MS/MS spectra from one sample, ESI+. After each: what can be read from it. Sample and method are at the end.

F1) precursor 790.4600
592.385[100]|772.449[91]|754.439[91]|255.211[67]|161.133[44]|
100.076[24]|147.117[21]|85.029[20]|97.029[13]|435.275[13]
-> Ion formula probably C39H68NO15+. Estimated probability 0.59. Observed at 8.1 min.
Fragment ions: m/z 85.029 C4H5O2+; m/z 97.029 C5H5O2+; m/z 100.076 C5H10NO+; m/z 147.117 C11H15+; m/z 161.133 C12H17+; m/z 255.211 C19H27+; m/z 435.275 C25H39O6+; m/z 592.385 C33H54NO8+; m/z 754.439 C39H64NO13+ (2 H2O lost); m/z 772.449 C39H66NO14+ (H2O lost)

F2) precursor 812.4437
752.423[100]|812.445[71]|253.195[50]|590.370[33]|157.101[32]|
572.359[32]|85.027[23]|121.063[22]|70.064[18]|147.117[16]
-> Ion formula probably C41H66NO15+. Estimated probability 0.77. Observed at 8.2 min.
Fragment ions: m/z 70.064 C4H8N+; m/z 147.117 C11H15+; m/z 157.101 C12H13+; m/z 253.195 C19H25+; m/z 572.359 C33H50NO7+; m/z 590.370 C33H52NO8+; m/z 752.423 C39H62NO13+ (C2H4O2 lost); m/z 812.445 C41H66NO15+ precursor

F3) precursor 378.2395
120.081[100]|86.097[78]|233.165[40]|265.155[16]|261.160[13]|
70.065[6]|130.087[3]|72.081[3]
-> [M+H]+ of C20H31N3O4; a weak lead is Ile-Phe-Val, CCC(C)C(N)C(=O)NC(Cc1ccccc1)C(=O)NC(C(=O)O)C(C)C or something close to it. Estimated probability 0.56. Observed at 8.2 min.
Possible structures for C20H31N3O4 [M+H]+ (probability): Ile-Phe-Val, CCC(C)C(N)C(=O)NC(Cc1ccccc1)C(=O)NC(C(=O)O)C(C)C 0.56; something else 0.44
Fragment ions: m/z 70.065 C4H8N+; m/z 86.097 C5H12N+; m/z 120.081 C8H10N+; m/z 233.165 C14H21N2O+; m/z 261.160 C15H21N2O2+; m/z 265.155 C14H21N2O3+

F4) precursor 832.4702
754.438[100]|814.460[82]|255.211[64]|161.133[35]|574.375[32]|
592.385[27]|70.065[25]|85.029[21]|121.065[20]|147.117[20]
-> Ion formula probably C41H70NO16+. Estimated probability 0.78. Observed at 8.2 min.
Fragment ions: m/z 70.065 C4H8N+; m/z 85.029 C4H5O2+; m/z 121.065 C8H9O+; m/z 147.117 C11H15+; m/z 161.133 C12H17+; m/z 255.211 C19H27+; m/z 574.375 C33H52NO7+; m/z 592.385 C33H54NO8+; m/z 754.438 C39H64NO13+ (C2H6O3 lost); m/z 814.460 C41H68NO15+ (H2O lost)

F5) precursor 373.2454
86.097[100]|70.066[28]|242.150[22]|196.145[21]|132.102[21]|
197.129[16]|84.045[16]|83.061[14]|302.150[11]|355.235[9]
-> [M+H]+ of C17H32N4O5; a weak lead is Gln-Leu-Ile, CCC(C)C(NC(=O)C(CC(C)C)NC(=O)C(N)CCC(N)=O)C(=O)O or something close to it. Likely class: Carboxylic acids and derivatives. Estimated probability 0.51. Observed at 8.0 min.
Fragment ions: m/z 70.066 C4H8N+; m/z 83.061 C4H7N2+; m/z 84.045 C4H6NO+; m/z 86.097 C5H12N+; m/z 132.102 C6H14NO2+; m/z 196.145 C10H18N3O+; m/z 197.129 C10H17N2O2+; m/z 242.150 C11H20N3O3+; m/z 355.235 C17H31N4O4+ (H2O lost)

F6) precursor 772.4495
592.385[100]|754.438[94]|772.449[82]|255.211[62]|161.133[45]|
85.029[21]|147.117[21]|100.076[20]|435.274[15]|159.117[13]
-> Ion C39H66NO14+, likely [M+H]+ of C39H65NO14; structure open. Estimated probability 0.74. Observed at 7.9 min.
Fragment ions: m/z 85.029 C4H5O2+; m/z 100.076 C5H10NO+; m/z 147.117 C11H15+; m/z 159.117 C12H15+; m/z 161.133 C12H17+; m/z 255.211 C19H27+; m/z 435.274 C25H39O6+; m/z 592.385 C33H54NO8+; m/z 754.438 C39H64NO13+ (H2O lost); m/z 772.449 C39H66NO14+ precursor

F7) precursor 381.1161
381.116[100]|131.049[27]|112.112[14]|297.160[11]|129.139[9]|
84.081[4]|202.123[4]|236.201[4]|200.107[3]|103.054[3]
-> By mass alone: 129.139 C7H17N2+, 112.112 C7H14N+, 103.054 C8H7+, 84.081 C5H10N+. Possible markers: 84.081 (lysine or pipecolate immonium). No formula scored well. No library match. Observed at 8.0 min.

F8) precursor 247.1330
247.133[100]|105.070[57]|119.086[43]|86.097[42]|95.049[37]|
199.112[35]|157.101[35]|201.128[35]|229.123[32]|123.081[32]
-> Precursor loses H2O to 229.123, CH2O2 to 201.128. By mass alone: 157.101 C12H13+, 123.081 C8H11O+, 119.086 C9H11+, 105.070 C8H9+, 95.049 C6H7O+, 86.097 C5H12N+. Possible markers: 86.097 (leucine or isoleucine immonium). No formula scored well. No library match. Observed at 7.9 min.

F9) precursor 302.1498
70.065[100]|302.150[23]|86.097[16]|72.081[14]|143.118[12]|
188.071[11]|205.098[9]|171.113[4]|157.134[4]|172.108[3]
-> [M+H]+ of C16H19N3O3; probably prolyltryptophan, O=C(O)C(Cc1c[nH]c2ccccc12)NC(=O)C1CCCN1 or a near isomer. Likely class: Carboxylic acids and derivatives. Estimated probability 0.70. Observed at 7.8 min.
Possible structures for C16H19N3O3 [M+H]+ (probability): prolyltryptophan, O=C(O)C(Cc1c[nH]c2ccccc12)NC(=O)C1CCCN1 0.70; something else 0.30
Fragment ions: m/z 70.065 C4H8N+; m/z 72.081 C4H10N+; m/z 86.097 C5H12N+; m/z 143.118 C7H15N2O+; m/z 171.113 C8H15N2O2+; m/z 188.071 C11H10NO2+; m/z 205.098 C11H13N2O2+ (C5H7NO lost); m/z 302.150 C16H20N3O3+ precursor

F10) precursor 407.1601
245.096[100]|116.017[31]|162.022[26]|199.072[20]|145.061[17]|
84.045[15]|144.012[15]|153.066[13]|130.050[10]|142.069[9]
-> Ion formula probably C15H27N4O7S+. Estimated probability 0.53. Observed at 8.1 min.
Fragment ions: m/z 84.045 C4H6NO+; m/z 116.017 C4H6NOS+; m/z 130.050 C5H8NO3+; m/z 142.069 C7H12NS+; m/z 144.012 C5H6NO2S+; m/z 145.061 C5H9N2O3+; m/z 153.066 C7H9N2O2+; m/z 162.022 C5H8NO3S+; m/z 199.072 C8H11N2O4+; m/z 245.096 C10H17N2O3S+

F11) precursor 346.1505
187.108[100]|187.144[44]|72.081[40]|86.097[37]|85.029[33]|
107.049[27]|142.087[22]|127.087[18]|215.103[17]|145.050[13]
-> Composition C15H24NO8+; not identified further. Likely class: Organooxygen compounds. This scan alone may not settle the call. Estimated probability 0.91. Observed at 7.9 min.
Fragment ions: m/z 85.029 C4H5O2+; m/z 107.049 C7H7O+; m/z 145.050 C6H9O4+

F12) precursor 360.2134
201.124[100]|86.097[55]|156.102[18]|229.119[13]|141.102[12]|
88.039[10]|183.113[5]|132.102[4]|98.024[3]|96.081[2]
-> [M+H]+ of C16H29N3O6; a weak lead is Asp-Leu-Ile, CCC(C)C(NC(=O)C(CC(C)C)NC(=O)C(N)CC(=O)O)C(=O)O or something close to it. Likely class: Polypeptides. Estimated probability 0.52. Observed at 8.2 min.
Possible structures for C16H29N3O6 [M+H]+ (probability): Asp-Ile-Ile, CCC(C)C(NC(=O)C(NC(=O)C(N)CC(=O)O)C(C)CC)C(=O)O 0.11; Asp-Leu-Ile, CCC(C)C(NC(=O)C(CC(C)C)NC(=O)C(N)CC(=O)O)C(=O)O 0.08; Asp-Leu-Leu, CC(C)CC(NC(=O)C(CC(C)C)NC(=O)C(N)CC(=O)O)C(=O)O 0.07; Asp-Ile-Leu, CCC(C)C(NC(=O)C(N)CC(=O)O)C(=O)NC(CC(C)C)C(=O)O 0.07; something else 0.67
Fragment ions: m/z 86.097 C5H12N+; m/z 88.039 C3H6NO2+; m/z 132.102 C6H14NO2+; m/z 141.102 C7H13N2O+; m/z 156.102 C8H14NO2+; m/z 183.113 C9H15N2O2+; m/z 201.124 C9H17N2O3+; m/z 229.119 C10H17N2O4+

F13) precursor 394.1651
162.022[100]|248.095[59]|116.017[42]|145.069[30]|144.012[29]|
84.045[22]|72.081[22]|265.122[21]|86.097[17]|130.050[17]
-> [M+H]+ of C15H27N3O7S; a weak lead is NC(CCC(=O)NC(CSCCCCCO)C(=O)NCC(=O)O)C(=O)O or something close to it. Likely class: Carboxylic acids and derivatives. Estimated probability 0.52. Observed at 8.0 min.
Possible structures for C15H27N3O7S [M+H]+ (probability): NC(CCC(=O)NC(CSCCCCCO)C(=O)NCC(=O)O)C(=O)O 0.16; CC(C)(CCO)SCC(NC(=O)CCC(N)C(=O)O)C(=O)NCC(=O)O 0.08; CCCC(O)CSCC(NC(=O)CCC(N)C(=O)O)C(=O)NCC(=O)O 0.04; something else 0.72
Fragment ions: m/z 72.081 C4H10N+; m/z 84.045 C4H6NO+; m/z 86.097 C5H12N+; m/z 116.017 C4H6NOS+; m/z 130.050 C5H8NO3+; m/z 144.012 C5H6NO2S+; m/z 145.069 C7H13OS+; m/z 162.022 C5H8NO3S+; m/z 248.095 C10H18NO4S+; m/z 265.122 C10H21N2O4S+

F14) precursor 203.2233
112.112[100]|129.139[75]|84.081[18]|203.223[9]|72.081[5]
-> C10H26N4, seen as [M+H]+; assigned to Spermine, NCCCNCCCCNCCCN. Some main peaks are unassigned, so the spectrum may be mixed. Observed at 7.8 min.

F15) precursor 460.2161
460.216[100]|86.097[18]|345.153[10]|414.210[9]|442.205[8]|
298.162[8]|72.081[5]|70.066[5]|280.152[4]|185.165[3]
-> Precursor loses H2O to 442.205, CH2O2 to 414.210, C6H10O5 to 298.162, C6H12O6 to 280.152. By mass alone: 86.097 C5H12N+, 72.081 C4H10N+, 70.066 C4H8N+. Possible markers: 86.097 (leucine or isoleucine immonium), 70.066 (proline immonium). No formula scored well. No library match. Observed at 8.1 min.

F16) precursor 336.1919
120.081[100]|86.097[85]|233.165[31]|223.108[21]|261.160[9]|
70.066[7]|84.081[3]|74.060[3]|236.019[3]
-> [M+H]+ of C17H25N3O4; a weak lead is Leu-Phe-Gly, CC(C)CC(N)C(=O)NC(Cc1ccccc1)C(=O)NCC(=O)O or something close to it. Likely class: Polypeptides. Estimated probability 0.52. Observed at 7.8 min.
Possible structures for C17H25N3O4 [M+H]+ (probability): Leu-Phe-Gly, CC(C)CC(N)C(=O)NC(Cc1ccccc1)C(=O)NCC(=O)O 0.38; Ile-Phe-Gly, CCC(C)C(N)C(=O)NC(Cc1ccccc1)C(=O)NCC(=O)O 0.07; something else 0.55
Fragment ions: m/z 70.066 C4H8N+; m/z 86.097 C5H12N+; m/z 120.081 C8H10N+; m/z 223.108 C11H15N2O3+; m/z 233.165 C14H21N2O+; m/z 261.160 C15H21N2O2+ (C2H5NO2 lost)

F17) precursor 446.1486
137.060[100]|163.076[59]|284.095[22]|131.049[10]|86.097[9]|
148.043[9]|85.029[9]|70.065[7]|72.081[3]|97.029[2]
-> Precursor loses C6H10O5 to 284.095. By mass alone: 86.097 C5H12N+, 85.029 C4H5O2+, 70.065 C4H8N+. Tentative formulas, best first: C21H25N3O6P+ (score 0.14, explains 94%). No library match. Observed at 7.7 min.

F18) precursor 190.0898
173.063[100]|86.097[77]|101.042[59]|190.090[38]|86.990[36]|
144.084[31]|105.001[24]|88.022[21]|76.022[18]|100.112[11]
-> [M+H]+ of C8H15NO2S; best candidate, uncertain: 2-(2-methylpropyl)-1,3-thiazolidine-4-carboxylic acid, CC(C)CC1NC(C(=O)O)CS1. Likely class: Carboxylic acids and derivatives. Estimated probability 0.68. Observed at 8.1 min.
Possible structures for C8H15NO2S [M+H]+ (probability): 2-(2-methylpropyl)-1,3-thiazolidine-4-carboxylic acid, CC(C)CC1NC(C(=O)O)CS1 0.68; 2-butan-2-yl-1,3-thiazolidine-4-carboxylic acid, CCC(C)C1NC(C(=O)O)CS1 0.05; something else 0.27
Fragment ions: m/z 76.022 C2H6NS+; m/z 86.097 C5H12N+; m/z 86.990 C3H3OS+; m/z 88.022 C3H6NS+; m/z 100.112 C6H14N+ (C2H2O2S lost); m/z 101.042 C5H9S+ (C3H7NO2 lost); m/z 105.001 C3H5O2S+ (C5H11N lost); m/z 144.084 C7H14NS+ (CH2O2 lost); m/z 173.063 C8H13O2S+ (NH3 lost); m/z 190.090 C8H16NO2S+ precursor

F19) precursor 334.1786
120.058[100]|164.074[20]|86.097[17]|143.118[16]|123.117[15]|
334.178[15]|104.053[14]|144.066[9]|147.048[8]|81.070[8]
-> Ion C16H29ClNO4+, likely [M+H]+ of C16H28ClNO4; structure open. Estimated probability 0.78. Observed at 8.1 min.
Possible structures for C16H28ClNO4 [M+H]+ (probability): CC1(C)CC(OC(=O)CCCC(=O)O)CC(C)(C)N1CCCl (in silico) 0.13; something else 0.87
Fragment ions: m/z 81.070 C6H9+; m/z 86.097 C5H12N+; m/z 120.058 C5H11ClN+; m/z 123.117 C9H15+; m/z 144.066 C6H10NO3+; m/z 334.178 C16H29ClNO4+ precursor

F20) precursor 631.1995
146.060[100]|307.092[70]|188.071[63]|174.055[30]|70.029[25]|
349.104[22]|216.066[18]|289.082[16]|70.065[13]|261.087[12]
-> [M+H]+ of C26H34N2O16; a weak lead is O=C(O)CC(NC(=O)CC1C(=O)N(C2OC(CO)C(OC3OC(CO)C(O)C(O)C3O)C(O)C2O)c2ccccc21)C(=O)O or something close to it. Estimated probability 0.51. Observed at 7.9 min.
Possible structures for C26H34N2O16 [M+H]+ (probability): O=C(O)CC(NC(=O)CC1C(=O)N(C2OC(CO)C(OC3OC(CO)C(O)C(O)C3O)C(O)C2O)c2ccccc21)C(=O)O 0.35; something else 0.65
Fragment ions: m/z 70.029 C3H4NO+; m/z 70.065 C4H8N+; m/z 146.060 C9H8NO+; m/z 174.055 C10H8NO2+; m/z 188.071 C11H10NO2+; m/z 216.066 C12H10NO3+; m/z 261.087 C13H13N2O4+; m/z 289.082 C14H13N2O5+; m/z 307.092 C14H15N2O6+; m/z 349.104 C16H17N2O7+

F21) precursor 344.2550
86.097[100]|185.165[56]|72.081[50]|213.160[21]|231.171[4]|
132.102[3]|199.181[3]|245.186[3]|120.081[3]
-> [M+H]+ of C17H33N3O4; a weak lead is Val-Leu-Ile, CCC(C)C(NC(=O)C(CC(C)C)NC(=O)C(N)C(C)C)C(=O)O or something close to it. Likely class: Polypeptides. Estimated probability 0.52. Observed at 8.2 min.
Possible structures for C17H33N3O4 [M+H]+ (probability): Val-Ile-Ile, CCC(C)C(NC(=O)C(NC(=O)C(N)C(C)C)C(C)CC)C(=O)O 0.06; Val-Ile-Leu, CCC(C)C(NC(=O)C(N)C(C)C)C(=O)NC(CC(C)C)C(=O)O 0.04; Val-Leu-Ile, CCC(C)C(NC(=O)C(CC(C)C)NC(=O)C(N)C(C)C)C(=O)O 0.03; something else 0.87
Fragment ions: m/z 72.081 C4H10N+; m/z 86.097 C5H12N+; m/z 185.165 C10H21N2O+; m/z 213.160 C11H21N2O2+; m/z 231.171 C11H23N2O3+

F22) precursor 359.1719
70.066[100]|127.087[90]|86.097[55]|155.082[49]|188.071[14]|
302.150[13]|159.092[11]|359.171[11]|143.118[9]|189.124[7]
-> [M+H]+ of C18H22N4O4; probably NCC(=O)N1CCCC1C(=O)NC(Cc1c[nH]c2ccccc12)C(=O)O or a near isomer. Likely class: Carboxylic acids and derivatives. Estimated probability 0.74. Observed at 7.9 min.
Possible structures for C18H22N4O4 [M+H]+ (probability): NCC(=O)N1CCCC1C(=O)NC(Cc1c[nH]c2ccccc12)C(=O)O 0.74; something else 0.26
Fragment ions: m/z 70.066 C4H8N+; m/z 86.097 C5H12N+; m/z 127.087 C6H11N2O+; m/z 143.118 C7H15N2O+; m/z 155.082 C7H11N2O2+; m/z 159.092 C10H11N2+; m/z 188.071 C11H10NO2+; m/z 189.124 C8H17N2O3+; m/z 302.150 C16H20N3O3+ (C2H3NO lost); m/z 359.171 C18H23N4O4+ precursor

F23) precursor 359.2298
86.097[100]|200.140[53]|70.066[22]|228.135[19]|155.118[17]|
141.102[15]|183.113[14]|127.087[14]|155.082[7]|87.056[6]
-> [M+H]+ of C16H30N4O5; a weak lead is Leu-Asn-Ile, CCC(C)C(NC(=O)C(CC(N)=O)NC(=O)C(N)CC(C)C)C(=O)O or something close to it. Estimated probability 0.51. Observed at 8.0 min.
Possible structures for C16H30N4O5 [M+H]+ (probability): Leu-Asn-Ile, CCC(C)C(NC(=O)C(CC(N)=O)NC(=O)C(N)CC(C)C)C(=O)O 0.17; Ile-Asn-Ile, CCC(C)C(N)C(=O)NC(CC(N)=O)C(=O)NC(C(=O)O)C(C)CC 0.12; Ile-Asn-Leu, CCC(C)C(N)C(=O)NC(CC(N)=O)C(=O)NC(CC(C)C)C(=O)O 0.07; Leu-Asn-Leu, CC(C)CC(N)C(=O)NC(CC(N)=O)C(=O)NC(CC(C)C)C(=O)O 0.06; something else 0.58
Fragment ions: m/z 70.066 C4H8N+; m/z 86.097 C5H12N+; m/z 87.056 C3H7N2O+; m/z 127.087 C6H11N2O+; m/z 141.102 C7H13N2O+; m/z 155.082 C7H11N2O2+; m/z 155.118 C8H15N2O+; m/z 183.113 C9H15N2O2+; m/z 200.140 C9H18N3O2+; m/z 228.135 C10H18N3O3+

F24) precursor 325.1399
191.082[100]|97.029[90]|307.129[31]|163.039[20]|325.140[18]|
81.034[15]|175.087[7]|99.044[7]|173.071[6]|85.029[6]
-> [M+H]+ of C15H20N2O6, probably Quinoxalinedione + 2Methyl +, Cc1cc2[nH]c(=O)c(=O)n(CC(O)C(O)C(O)CO)c2cc1C. Likely class: Diazanaphthalenes. Estimated probability 0.77. Observed at 8.1 min.
Possible structures for C15H20N2O6 [M+H]+ (probability): Quinoxalinedione + 2Methyl +, Cc1cc2[nH]c(=O)c(=O)n(CC(O)C(O)C(O)CO)c2cc1C 0.77; something else 0.23
Fragment ions: m/z 81.034 C5H5O+; m/z 85.029 C4H5O2+; m/z 97.029 C5H5O2+; m/z 99.044 C5H7O2+; m/z 163.039 C9H7O3+; m/z 173.071 C10H9N2O+; m/z 175.087 C10H11N2O+; m/z 191.082 C10H11N2O2+ from *n1c(=O)c(=O)[nH]c2cc(C)c(C)cc21; m/z 307.129 C15H19N2O5+ (H2O lost); m/z 325.140 C15H21N2O6+ precursor

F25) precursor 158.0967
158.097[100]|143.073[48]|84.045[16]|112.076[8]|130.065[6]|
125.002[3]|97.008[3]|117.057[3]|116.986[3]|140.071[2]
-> Ion formula probably C11H12N+. May be an in-source fragment. Estimated probability 0.65. Observed at 8.1 min.
Fragment ions: m/z 130.065 C9H8N+ (C2H4 lost); m/z 143.073 C10H9N+•; m/z 158.097 C11H12N+ precursor

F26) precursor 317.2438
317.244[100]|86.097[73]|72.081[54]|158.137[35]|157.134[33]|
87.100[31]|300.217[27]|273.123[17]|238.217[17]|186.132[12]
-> Ion C16H33N2O4+, likely [M+H]+ of C16H32N2O4; structure open. Estimated probability 0.71. Observed at 8.0 min.
Fragment ions: m/z 72.081 C4H10N+; m/z 86.097 C5H12N+; m/z 157.134 C8H17N2O+; m/z 238.217 C15H28NO+ (CH5NO3 lost); m/z 300.217 C16H30NO4+ (NH3 lost); m/z 317.244 C16H33N2O4+ precursor

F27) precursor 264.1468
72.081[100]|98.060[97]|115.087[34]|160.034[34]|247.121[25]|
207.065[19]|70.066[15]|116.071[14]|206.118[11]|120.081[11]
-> Precursor loses NH3 to 247.121. By mass alone: 120.081 C8H10N+, 116.071 C5H10NO2+, 115.087 C5H11N2O+, 98.060 C5H8NO+, 72.081 C4H10N+, 70.066 C4H8N+. Possible markers: 70.066 (proline immonium). No formula scored well. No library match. Observed at 7.8 min.

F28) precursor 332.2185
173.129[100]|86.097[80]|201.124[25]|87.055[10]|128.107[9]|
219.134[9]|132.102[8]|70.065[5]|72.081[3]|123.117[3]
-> [M+H]+ of C15H29N3O5; a weak lead is Ser-Ile-Leu, CCC(C)C(NC(=O)C(N)CO)C(=O)NC(CC(C)C)C(=O)O or something close to it. Likely class: Carboxylic acids and derivatives. Estimated probability 0.51. Observed at 8.0 min.
Possible structures for C15H29N3O5 [M+H]+ (probability): Ser-Ile-Ile, CCC(C)C(NC(=O)C(NC(=O)C(N)CO)C(C)CC)C(=O)O 0.16; Ser-Ile-Leu, CCC(C)C(NC(=O)C(N)CO)C(=O)NC(CC(C)C)C(=O)O 0.10; Ser-Leu-Leu, CC(C)CC(NC(=O)C(CC(C)C)NC(=O)C(N)CO)C(=O)O 0.04; Ser-Leu-Ile, CCC(C)C(NC(=O)C(CC(C)C)NC(=O)C(N)CO)C(=O)O 0.04; something else 0.66
Fragment ions: m/z 70.065 C4H8N+; m/z 86.097 C5H12N+; m/z 87.055 C3H7N2O+; m/z 128.107 C7H14NO+; m/z 132.102 C6H14NO2+; m/z 173.129 C8H17N2O2+; m/z 201.124 C9H17N2O3+; m/z 219.134 C9H19N2O4+

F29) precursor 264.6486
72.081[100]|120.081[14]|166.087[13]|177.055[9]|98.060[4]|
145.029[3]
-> No formula scored well. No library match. Observed at 7.7 min.

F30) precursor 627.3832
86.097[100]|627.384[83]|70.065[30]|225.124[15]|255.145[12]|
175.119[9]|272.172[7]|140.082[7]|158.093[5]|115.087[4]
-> Ion formula probably C28H51N8O8+. Estimated probability 0.81. Observed at 8.1 min.
Fragment ions: m/z 70.065 C4H8N+; m/z 86.097 C5H12N+; m/z 115.087 C5H11N2O+; m/z 140.082 C6H10N3O+; m/z 158.093 C6H12N3O2+; m/z 175.119 C6H15N4O2+; m/z 225.124 C11H17N2O3+; m/z 255.145 C11H19N4O3+; m/z 272.172 C11H22N5O3+; m/z 627.384 C28H51N8O8+ precursor

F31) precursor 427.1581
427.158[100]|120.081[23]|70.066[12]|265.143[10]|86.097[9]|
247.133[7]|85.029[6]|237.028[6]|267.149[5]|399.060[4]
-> Ion formula probably C16H23N6O8+. This spectrum alone may not be enough to confirm it. Estimated probability 0.51. Observed at 7.9 min.
Possible structures for C16H22N6O8 [M+H]+ (probability): CC(O)C(NC(=O)N(C)c1ncnc2c1ncn2C1OC(CO)C(O)C1O)C(=O)O 0.23; something else 0.77
Fragment ions: m/z 70.066 C4H8N+; m/z 85.029 C4H5O2+; m/z 86.097 C5H12N+; m/z 120.081 C8H10N+; m/z 267.149 C15H17N5+•; m/z 427.158 C16H23N6O8+ precursor

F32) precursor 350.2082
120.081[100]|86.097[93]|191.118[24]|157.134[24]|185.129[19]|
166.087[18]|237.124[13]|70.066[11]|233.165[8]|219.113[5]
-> [M+H]+ of C18H27N3O4; a weak lead is Ala-Phe-Ile, CCC(C)C(NC(=O)C(Cc1ccccc1)NC(=O)C(C)N)C(=O)O or something close to it. Estimated probability 0.51. Observed at 8.1 min.
Possible structures for C18H27N3O4 [M+H]+ (probability): Ala-Phe-Leu, CC(C)CC(NC(=O)C(Cc1ccccc1)NC(=O)C(C)N)C(=O)O 0.16; Ala-Phe-Ile, CCC(C)C(NC(=O)C(Cc1ccccc1)NC(=O)C(C)N)C(=O)O 0.12; something else 0.72
Fragment ions: m/z 70.066 C4H8N+; m/z 86.097 C5H12N+; m/z 120.081 C8H10N+; m/z 157.134 C8H17N2O+; m/z 166.087 C9H12NO2+; m/z 185.129 C9H17N2O2+; m/z 191.118 C11H15N2O+; m/z 219.113 C12H15N2O2+; m/z 233.165 C14H21N2O+; m/z 237.124 C12H17N2O3+

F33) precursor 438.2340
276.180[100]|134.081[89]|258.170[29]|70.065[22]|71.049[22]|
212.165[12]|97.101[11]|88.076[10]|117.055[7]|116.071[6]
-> Ion formula probably C19H36NO10+. Estimated probability 0.66. Observed at 8.1 min.
Fragment ions: m/z 70.065 C4H8N+; m/z 71.049 C4H7O+; m/z 88.076 C4H10NO+; m/z 97.101 C7H13+; m/z 116.071 C5H10NO2+; m/z 117.055 C5H9O3+; m/z 134.081 C5H12NO3+; m/z 212.165 C12H22NO2+; m/z 258.170 C13H24NO4+; m/z 276.180 C13H26NO5+

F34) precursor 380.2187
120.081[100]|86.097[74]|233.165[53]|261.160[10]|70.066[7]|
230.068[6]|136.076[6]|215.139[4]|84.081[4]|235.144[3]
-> [M+H]+ of C19H29N3O5; a weak lead is Leu-Phe-Thr, CC(C)CC(N)C(=O)NC(Cc1ccccc1)C(=O)NC(C(=O)O)C(C)O or something close to it. Estimated probability 0.52. Observed at 7.8 min.
Possible structures for C19H29N3O5 [M+H]+ (probability): Ile-Phe-Thr, CCC(C)C(N)C(=O)NC(Cc1ccccc1)C(=O)NC(C(=O)O)C(C)O 0.22; Leu-Phe-Thr, CC(C)CC(N)C(=O)NC(Cc1ccccc1)C(=O)NC(C(=O)O)C(C)O 0.19; something else 0.59
Fragment ions: m/z 70.066 C4H8N+; m/z 86.097 C5H12N+; m/z 120.081 C8H10N+; m/z 136.076 C8H10NO+; m/z 233.165 C14H21N2O+; m/z 261.160 C15H21N2O2+

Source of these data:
Sample origin: Solanum lycopersicum
MS platform: Q Exactive
Preparation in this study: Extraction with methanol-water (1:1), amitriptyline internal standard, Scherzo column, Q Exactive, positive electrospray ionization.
Extract: methanol-water (1:1)
Material: Locular Tissue
Method: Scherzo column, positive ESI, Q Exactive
Title: Tomato Endophyte Positive Mode
Keywords: Tomato, Endophyte
